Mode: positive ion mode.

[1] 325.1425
167.0852; 233 (C13H11+)
176.1065; 1000
195.0793; 300 (C14H11O+)
209.1168; 676 (C12H17O3+)
223.0750; 620 (C15H11O2+)
233.0594; 571
237.1116; 742 (C13H17O4+)
251.0695; 298 (C16H11O3+)
251.1056; 296 (C17H15O2+)
281.1641; 308
Ion C20H21O4+, likely [M+H]+ of C20H20O4; structure open. A better scan would help confirm this. Estimated probability 0.81. tR 313 s.

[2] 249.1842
95.0855; 26 (C7H11+)
109.1010; 21
133.0645; 143 (C9H9O+)
137.0596; 89 (C8H9O2+)
193.1219; 590 (C12H17O2+)
226.0424; 22
249.1843; 1000 (C16H25O2+ (precursor))
Tentatively 3',5'-Bis(tert-butyl)-4'-hydroxyacetophenone, CC(=O)c1cc(C(C)(C)C)c(O)c(C(C)(C)C)c1 (C16H24O2, [M+H]+). Estimated probability 0.58. tR 315 s.
Ranked candidates for C16H24O2 [M+H]+: 3',5'-Bis(tert-butyl)-4'-hydroxyacetophenone, CC(=O)c1cc(C(C)(C)C)c(O)c(C(C)(C)C)c1 (58%); 2,5-bis(3-methylbutyl)cyclohexa-2,5-diene-1,4-dione, CC(C)CCC1=CC(=O)C(CCC(C)C)=CC1=O (5%); 1-(3,5-dibutyl-4-hydroxyphenyl)ethanone, CCCCc1cc(C(C)=O)cc(CCCC)c1O (3%); none of these (34%)

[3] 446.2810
91.0541; 236 (C7H7+)
267.1502; 15 (C16H24ClO+)
334.1555; 9
354.2188; 322 (C20H33ClNO2+)
446.2811; 1000 (C27H41ClNO2+ (precursor))
Tentatively Strepthonium A, CC(C)(C)CC(C)(C)c1ccc(OCCOCC[N+](C)(C)Cc2ccccc2)c(Cl)c1 (C27H41ClNO2, [M]+). Class: Benzene and substituted derivatives. Estimated probability 0.65. tR 316 s.
Ranked candidates for C27H41ClNO2 [M]+: Strepthonium A, CC(C)(C)CC(C)(C)c1ccc(OCCOCC[N+](C)(C)Cc2ccccc2)c(Cl)c1 (65%); none of these (35%)

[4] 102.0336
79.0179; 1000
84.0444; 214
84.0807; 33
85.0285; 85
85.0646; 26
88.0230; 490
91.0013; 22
Unknown. tR 323 s.

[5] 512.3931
81.0699; 98 (C6H9+)
84.0808; 48 (C5H10N+)
95.0853; 25
102.0912; 210 (C5H12NO+)
123.1166; 273 (C9H15+)
255.2312; 475 (C16H31O2+)
272.2580; 24
312.2886; 1000 (C19H38NO2+)
338.3048; 40 (C21H40NO2+)
512.3934; 584 (C29H54NO6+ (precursor))
Ion C29H54NO6+, likely [M+H]+ of C29H53NO6; structure open. Estimated probability 0.77. tR 323 s.
Ranked candidates for C29H53NO6 [M+H]+: CCCCCCCCCCCCCC(=O)OCCN1C(C)(C)CC(OC(=O)CCC(=O)O)CC1(C)C (in silico) (17%); none of these (83%)

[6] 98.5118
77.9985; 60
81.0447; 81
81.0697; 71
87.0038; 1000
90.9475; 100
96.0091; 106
No confident match or formula. tR 325 s.

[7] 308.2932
81.0699; 939 (C6H9+)
83.0854; 521 (C6H11+)
95.0853; 1000 (C7H11+)
97.1009; 635 (C7H13+)
109.1010; 771 (C8H13+)
121.1009; 406 (C9H13+)
123.1167; 444 (C9H15+)
273.2563; 752 (C20H33+)
291.2667; 833 (C20H35O+)
308.2922; 545 (C20H38NO+ (precursor))
A weak lead: FA 20:2 amide, C20H37NO, [M+H]+. Estimated probability 0.50. tR 326 s.

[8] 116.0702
83.9937; 43
88.0755; 1000 (C4H10NO+)
92.9988; 323
116.0703; 461 (C5H10NO2+ (precursor))
Ion C5H10NO2+, likely [M+H]+ of C5H9NO2; structure open. Estimated probability 0.87. tR 327 s.

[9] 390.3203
81.0699; 159 (C6H9+)
83.0855; 106 (C6H11+)
95.0853; 149 (C7H11+)
97.1010; 124 (C7H13+)
109.1010; 93 (C8H13+)
141.1269; 129 (C9H17O+)
245.2260; 90 (C18H29+)
263.2360; 110 (C18H31O+)
299.2571; 188 (C18H35O3+)
355.2836; 1000 (C21H39O4+)
Likely the lipid MG 18:1;O (C21H40O5, [M+NH4]+). Estimated probability 0.73. tR 328 s.

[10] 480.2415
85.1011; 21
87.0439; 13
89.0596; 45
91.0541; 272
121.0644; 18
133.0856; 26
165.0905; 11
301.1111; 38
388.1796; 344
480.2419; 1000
Formula candidates: C21H38NO11+ 0.64. Assuming C21H38NO11+: fragments: 388.1796 C14H30NO11+, 301.1111 C10H21O10+, 133.0856 C6H13O3+, 121.0644 C8H9O+, 91.0541 C7H7+, 89.0596 C4H9O2+, 85.1011 C6H13+. tR 329 s.

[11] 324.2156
81.0698; 89 (C6H9+)
95.0852; 103 (C7H11+)
109.1011; 82 (C8H13+)
123.1167; 42 (C9H15+)
149.0230; 1000 (C8H5O3+)
205.0855; 89
264.2676; 307
285.0268; 43
301.0581; 586
307.2608; 87
Ion formula C18H30NO4+; adduct and structure open. Class: Benzene and substituted derivatives. A better scan would help confirm this. Estimated probability 0.98. tR 331 s.
Ranked candidates for C18H26O4 [M+NH4]+: Dipentyl phthalate, CCCCCOC(=O)c1ccccc1C(=O)OCCCCC (10%); none of these (90%)

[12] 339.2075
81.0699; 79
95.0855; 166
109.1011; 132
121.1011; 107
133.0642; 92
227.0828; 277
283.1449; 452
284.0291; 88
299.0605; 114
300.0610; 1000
Losses from the precursor: C4H8 to 283.1449. Low-mass fragments fit 121.1011 C9H13+, 109.1011 C8H13+, 95.0855 C7H11+, 81.0699 C6H9+. tR 331 s.

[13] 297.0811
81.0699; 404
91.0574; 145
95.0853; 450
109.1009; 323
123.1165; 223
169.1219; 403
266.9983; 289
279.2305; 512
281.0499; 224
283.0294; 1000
Low-mass fragments fit 95.0853 C7H11+, 81.0699 C6H9+. tR 332 s.

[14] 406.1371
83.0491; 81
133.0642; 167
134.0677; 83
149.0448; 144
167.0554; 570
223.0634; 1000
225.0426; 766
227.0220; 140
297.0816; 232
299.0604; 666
Likely siloxane background ion. Estimated probability 0.95. tR 332 s.

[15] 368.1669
194.0627; 20 (C10H12NOS+)
203.0392; 13
218.0629; 108 (C12H12NOS+)
219.0707; 43 (C12H13NOS+•)
310.0884; 19 (C18H16NO2S+)
320.1635; 11 (C21H22NO2+)
325.1120; 191 (C19H19NO2S+•)
335.1867; 28 (C22H25NO2+•)
353.1436; 63 (C21H23NO2S+•)
368.1669; 1000 (C22H26NO2S+ (precursor))
Ion C22H26NO2S+, likely [M+H]+ of C22H25NO2S; structure open. Estimated probability 0.81. tR 333 s.

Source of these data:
Sample origin: Homo sapiens
MS platform: Q Exactive
Preparation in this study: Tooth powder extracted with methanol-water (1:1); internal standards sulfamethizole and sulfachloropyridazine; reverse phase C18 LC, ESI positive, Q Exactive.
Material: tooth powder
Extract: methanol-water (1:1)
Clinical group: no disease reported
Method: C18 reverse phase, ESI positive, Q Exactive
Dataset: phase2 1000 teeth
Tags: Teeth, Stains
